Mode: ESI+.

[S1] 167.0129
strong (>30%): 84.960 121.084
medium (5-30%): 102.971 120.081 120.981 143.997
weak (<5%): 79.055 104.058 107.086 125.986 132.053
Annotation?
Likely inorganic or metal-containing ion. A better scan would help confirm this. Estimated probability 0.78. It comes off at 306 s.

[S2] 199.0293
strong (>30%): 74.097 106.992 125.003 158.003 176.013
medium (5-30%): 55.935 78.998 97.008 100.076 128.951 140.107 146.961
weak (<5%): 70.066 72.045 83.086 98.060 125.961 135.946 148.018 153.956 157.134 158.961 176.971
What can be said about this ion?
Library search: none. Formula: undetermined. It comes off at 304 s.

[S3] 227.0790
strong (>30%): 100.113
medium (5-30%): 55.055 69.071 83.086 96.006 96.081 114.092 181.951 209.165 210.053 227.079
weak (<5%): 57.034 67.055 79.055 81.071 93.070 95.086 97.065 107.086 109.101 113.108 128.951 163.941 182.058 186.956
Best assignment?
The ion is C11H12N2NaO2+. A better scan would help confirm this. It comes off at 304 s.

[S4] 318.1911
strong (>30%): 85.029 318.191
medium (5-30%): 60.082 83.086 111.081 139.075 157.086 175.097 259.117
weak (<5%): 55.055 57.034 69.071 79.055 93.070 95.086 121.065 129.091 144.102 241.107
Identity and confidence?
Tentatively the lipid CAR 8:1;O2 (C15H27NO6, [M+H]+). Estimated probability 0.69. It comes off at 307 s.
Annotated peaks: m/z 55.055 C4H7+; m/z 60.082 C3H10N+; m/z 83.086 C6H11+; m/z 85.029 C4H5O2+; m/z 111.081 C7H11O+; m/z 139.075 C8H11O2+; m/z 144.102 C7H14NO2+; m/z 157.086 C8H13O3+; m/z 175.097 C8H15O4+; m/z 318.191 C15H28NO6+ precursor

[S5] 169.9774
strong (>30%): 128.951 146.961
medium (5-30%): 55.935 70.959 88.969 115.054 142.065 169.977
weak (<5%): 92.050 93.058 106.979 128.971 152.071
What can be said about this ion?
Likely inorganic or metal-containing ion. Estimated probability 0.80. It comes off at 305 s.

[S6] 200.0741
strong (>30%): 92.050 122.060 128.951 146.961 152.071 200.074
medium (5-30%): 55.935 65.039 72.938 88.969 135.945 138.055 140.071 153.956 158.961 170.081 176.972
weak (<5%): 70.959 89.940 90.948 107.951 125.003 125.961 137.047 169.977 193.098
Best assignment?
[M+H]+ of C9H13NO2S, probably 3,4-dimethoxy-2-(methylsulfanylmethyl)pyridine, COc1ccnc(CSC)c1OC. Estimated probability 0.74. It comes off at 307 s.
Annotated peaks: m/z 65.039 C5H5+; m/z 88.969 C2HO2S+; m/z 92.050 C6H6N+; m/z 122.060 C7H8NO+; m/z 138.055 C7H8NO2+ (piece *c1nccc(OC)c1OC); m/z 140.071 C7H10NO2+ (piece *c1nccc(OC)c1OC); m/z 152.071 C8H10NO2+; m/z 200.074 C9H14NO2S+ precursor
Chance of each structure for C9H13NO2S [M+H]+: 3,4-dimethoxy-2-(methylsulfanylmethyl)pyridine, COc1ccnc(CSC)c1OC: 74%; other: 26%

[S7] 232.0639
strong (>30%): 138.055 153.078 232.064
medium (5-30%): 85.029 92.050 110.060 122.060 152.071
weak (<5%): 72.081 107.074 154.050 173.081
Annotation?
Tentatively 3,4-dimethoxy-2-(methylsulfonylmethyl)pyridine, COc1ccnc(CS(C)(=O)=O)c1OC (C9H13NO4S, [M+H]+). Likely class: Pyridines and derivatives. Estimated probability 0.56. It comes off at 303 s.
Annotated peaks: m/z 85.029 C4H5O2+; m/z 92.050 C6H6N+; m/z 110.060 C6H8NO+; m/z 122.060 C7H8NO+; m/z 138.055 C7H8NO2+; m/z 152.071 C8H10NO2+; m/z 153.078 C8H11NO2+•; m/z 232.064 C9H14NO4S+ precursor
Chance of each structure for C9H13NO4S [M+H]+: 3,4-dimethoxy-2-(methylsulfonylmethyl)pyridine, COc1ccnc(CS(C)(=O)=O)c1OC: 56%; other: 44%

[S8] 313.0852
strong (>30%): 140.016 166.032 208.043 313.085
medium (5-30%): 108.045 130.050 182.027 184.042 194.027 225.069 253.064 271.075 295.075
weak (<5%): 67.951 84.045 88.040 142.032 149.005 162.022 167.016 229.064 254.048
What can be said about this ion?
[M+H]+ of C13H16N2O5S, probably Acetaminophen mercapturate, CC(=O)Nc1ccc(O)c(SCC(NC(C)=O)C(=O)O)c1. Likely class: Carboxylic acids and derivatives. Estimated probability 0.75. It comes off at 308 s.
Annotated peaks: m/z 84.045 C4H6NO+; m/z 108.045 C6H6NO+; m/z 130.050 C5H8NO3+ (piece *CC(NC(C)=O)C(=O)O); m/z 140.016 C6H6NOS+; m/z 149.005 C8H5OS+; m/z 166.032 C8H8NOS+; m/z 182.027 C8H8NO2S+ (piece *Sc1cc(NC(C)=O)ccc1O); m/z 194.027 C9H8NO2S+; m/z 208.043 C10H10NO2S+; m/z 313.085 C13H17N2O5S+ precursor
Chance of each structure for C13H16N2O5S [M+H]+: Acetaminophen mercapturate, CC(=O)Nc1ccc(O)c(SCC(NC(C)=O)C(=O)O)c1: 75%; other: 25%

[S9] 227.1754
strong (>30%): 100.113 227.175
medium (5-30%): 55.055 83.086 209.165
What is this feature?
Tentatively 1,8-diazacyclotetradecane-2,7-dione, O=C1CCCCC(=O)NCCCCCCN1 (C12H22N2O2, [M+H]+). Estimated probability 0.64. It comes off at 306 s.
Annotated peaks: m/z 55.055 C4H7+; m/z 83.086 C6H11+; m/z 100.113 C6H14N+; m/z 209.165 C12H21N2O+; m/z 227.175 C12H23N2O2+ precursor
Chance of each structure for C12H22N2O2 [M+H]+: 1,8-diazacyclotetradecane-2,7-dione, O=C1CCCCC(=O)NCCCCCCN1: 64%; other: 36%

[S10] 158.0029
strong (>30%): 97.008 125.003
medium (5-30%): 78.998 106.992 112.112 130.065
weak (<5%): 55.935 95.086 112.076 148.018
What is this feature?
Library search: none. Formula: undetermined. It comes off at 304 s.

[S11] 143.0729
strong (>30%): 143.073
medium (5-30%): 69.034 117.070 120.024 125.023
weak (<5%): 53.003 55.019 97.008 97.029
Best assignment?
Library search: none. Formula: undetermined. Small ions: 69.034 C4H5O+. It comes off at 302 s.

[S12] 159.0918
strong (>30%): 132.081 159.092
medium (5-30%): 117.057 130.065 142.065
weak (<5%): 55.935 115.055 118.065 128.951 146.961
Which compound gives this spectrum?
C10H11N2+; most likely C10H10N2 as [M+H]+. No structure assigned. Estimated probability 0.81. It comes off at 302 s.
Annotated peaks: m/z 115.055 C9H7+; m/z 130.065 C9H8N+; m/z 132.081 C9H10N+; m/z 142.065 C10H8N+; m/z 159.092 C10H11N2+ precursor
Chance of each structure for C10H10N2 [M+H]+: 1,2,3,4-tetrahydropyrrolo[2,3-b]indole, c1ccc2c3c([nH]c2c1)NCC3: 15%; other: 85%

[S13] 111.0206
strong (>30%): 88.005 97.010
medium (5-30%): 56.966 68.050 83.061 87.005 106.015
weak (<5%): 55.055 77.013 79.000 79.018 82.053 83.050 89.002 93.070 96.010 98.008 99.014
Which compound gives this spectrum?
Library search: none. Formula: undetermined. It comes off at 304 s.

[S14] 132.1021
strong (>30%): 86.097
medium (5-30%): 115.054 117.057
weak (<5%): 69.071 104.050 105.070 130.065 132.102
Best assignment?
Tentatively Isoleucine, CCC(C)C(N)C(=O)O or a related isomer (C6H13NO2, [M+H]+). Estimated probability 0.64. It comes off at 303 s.
Annotated peaks: m/z 86.097 C5H12N+; m/z 132.102 C6H14NO2+ precursor
Chance of each structure for C6H13NO2 [M+H]+: Isoleucine, CCC(C)C(N)C(=O)O: 64%; Leucine, CC(C)CC(N)C(=O)O: 5%; other: 31%

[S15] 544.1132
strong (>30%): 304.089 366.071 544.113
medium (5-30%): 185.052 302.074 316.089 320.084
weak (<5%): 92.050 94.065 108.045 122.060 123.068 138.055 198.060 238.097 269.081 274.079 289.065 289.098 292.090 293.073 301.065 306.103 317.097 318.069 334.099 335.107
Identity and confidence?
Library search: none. Formula: undetermined. Small ions: 122.060 C7H8NO+. It comes off at 305 s.

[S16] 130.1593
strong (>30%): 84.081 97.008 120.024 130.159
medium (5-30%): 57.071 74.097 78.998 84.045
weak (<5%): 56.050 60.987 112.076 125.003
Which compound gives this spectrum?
Best ion formula, uncertain: C8H20N+. Much of the strong signal is not assigned to this ion. It comes off at 308 s.

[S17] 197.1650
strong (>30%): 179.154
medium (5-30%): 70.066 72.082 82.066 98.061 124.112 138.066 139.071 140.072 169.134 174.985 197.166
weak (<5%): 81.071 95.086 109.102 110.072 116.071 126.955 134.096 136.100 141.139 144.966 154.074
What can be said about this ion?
Best ion formula, uncertain: C11H21N2O+. The call may need more than this one scan. Estimated probability 0.82. It comes off at 310 s.
Annotated peaks: m/z 70.066 C4H8N+; m/z 72.082 C4H10N+; m/z 82.066 C5H8N+; m/z 95.086 C7H11+; m/z 98.061 C5H8NO+; m/z 124.112 C8H14N+; m/z 169.134 C9H17N2O+; m/z 179.154 C11H19N2+; m/z 197.166 C11H21N2O+ precursor

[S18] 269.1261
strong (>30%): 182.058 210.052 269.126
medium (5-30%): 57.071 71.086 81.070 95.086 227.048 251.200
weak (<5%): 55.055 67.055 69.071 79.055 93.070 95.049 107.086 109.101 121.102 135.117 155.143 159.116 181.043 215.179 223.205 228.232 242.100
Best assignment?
[M+Na]+ of C14H18N2O2, probably Hypaphorine, C[N+](C)(C)C(Cc1c[nH]c2ccccc12)C(=O)O. Estimated probability 0.76. It comes off at 310 s.
Annotated peaks: m/z 57.071 C4H9+; m/z 67.055 C5H7+; m/z 71.086 C5H11+; m/z 79.055 C6H7+; m/z 81.070 C6H9+; m/z 95.086 C7H11+; m/z 182.058 C10H9NNaO+; m/z 210.052 C11H9NNaO2+; m/z 269.126 C14H18N2NaO2+ precursor
Chance of each structure: Hypaphorine, C[N+](C)(C)C(Cc1c[nH]c2ccccc12)C(=O)O as [M+Na]+: 76%; 3-(1H-indol-3-yl)-2-(propylamino)propanoic acid, CCCNC(Cc1c[nH]c2ccccc12)C(=O)O as [M+Na]+: 7%; other: 17%

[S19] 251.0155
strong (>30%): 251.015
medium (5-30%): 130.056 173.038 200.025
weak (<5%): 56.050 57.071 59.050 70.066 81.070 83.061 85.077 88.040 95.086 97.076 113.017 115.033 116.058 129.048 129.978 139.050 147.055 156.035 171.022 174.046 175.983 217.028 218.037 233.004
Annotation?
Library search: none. Formula: undetermined. It comes off at 309 s.

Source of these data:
Sample origin: Homo sapiens
Study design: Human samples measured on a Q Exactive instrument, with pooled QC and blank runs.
Sample: method: Q Exactive
Project: data grenoble-08-06-2020-blabla
Tags: chu
